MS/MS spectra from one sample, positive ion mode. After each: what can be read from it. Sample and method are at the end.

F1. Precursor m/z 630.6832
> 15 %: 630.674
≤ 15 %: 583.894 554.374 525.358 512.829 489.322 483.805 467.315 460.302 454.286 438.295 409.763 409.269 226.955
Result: Reads as inorganic or metal-containing ion. A better scan would help confirm this. Confidence 0.50. It comes off at 11.7 min.

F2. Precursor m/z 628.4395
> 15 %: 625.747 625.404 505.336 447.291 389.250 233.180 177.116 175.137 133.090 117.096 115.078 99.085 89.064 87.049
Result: Reads as siloxane background ion. A better scan would help confirm this. Confidence 0.93. It comes off at 9.0 min.

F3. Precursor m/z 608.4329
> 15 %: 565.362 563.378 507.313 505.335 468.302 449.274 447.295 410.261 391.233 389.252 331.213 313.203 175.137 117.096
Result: Neutral losses: C2H7N to 563.378. Formula: undetermined. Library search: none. It comes off at 9.5 min.

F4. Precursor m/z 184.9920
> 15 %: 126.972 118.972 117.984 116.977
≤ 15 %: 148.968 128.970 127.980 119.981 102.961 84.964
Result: Reads as inorganic or metal-containing ion. Confidence 0.80. It comes off at 12.3 min.

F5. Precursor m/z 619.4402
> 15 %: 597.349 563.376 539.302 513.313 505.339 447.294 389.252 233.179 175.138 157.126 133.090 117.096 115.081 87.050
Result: Neutral losses: C4H8 to 563.376. Formula: undetermined. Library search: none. It comes off at 8.7 min.

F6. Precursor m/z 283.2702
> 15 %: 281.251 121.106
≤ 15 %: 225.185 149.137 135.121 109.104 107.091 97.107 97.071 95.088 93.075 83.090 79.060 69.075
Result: Formula: undetermined. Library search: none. It comes off at 7.5 min.

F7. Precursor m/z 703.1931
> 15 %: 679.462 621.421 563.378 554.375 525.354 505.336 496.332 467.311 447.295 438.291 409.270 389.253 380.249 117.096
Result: Formula: undetermined. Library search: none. It comes off at 11.4 min.

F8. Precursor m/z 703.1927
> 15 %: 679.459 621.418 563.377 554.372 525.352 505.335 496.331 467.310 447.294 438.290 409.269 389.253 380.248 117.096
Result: Formula: undetermined. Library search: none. It comes off at 11.5 min.

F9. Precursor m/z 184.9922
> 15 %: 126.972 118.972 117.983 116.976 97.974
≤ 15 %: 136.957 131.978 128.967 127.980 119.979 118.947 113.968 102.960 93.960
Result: Reads as inorganic or metal-containing ion. Confidence 0.80. It comes off at 12.4 min.

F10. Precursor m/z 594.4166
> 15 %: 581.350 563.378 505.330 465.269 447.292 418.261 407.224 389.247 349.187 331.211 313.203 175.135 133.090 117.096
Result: Neutral losses: CH5N to 563.378. Formula: undetermined. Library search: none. It comes off at 8.9 min.

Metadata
Source: Mus musculus
Mass spectrometer: impact
Treatment: Trypanosoma cruzi infection (CL+Luc)
Material: feces
Extract: 50% methanol
Time: day 17 post-infection
Latitude and longitude as deposited: 32.84 N, 117.26 W
Infection phase: post
Health: Chagas disease (infected)
Method: LC-MS C18 positive ESI, maXis Impact
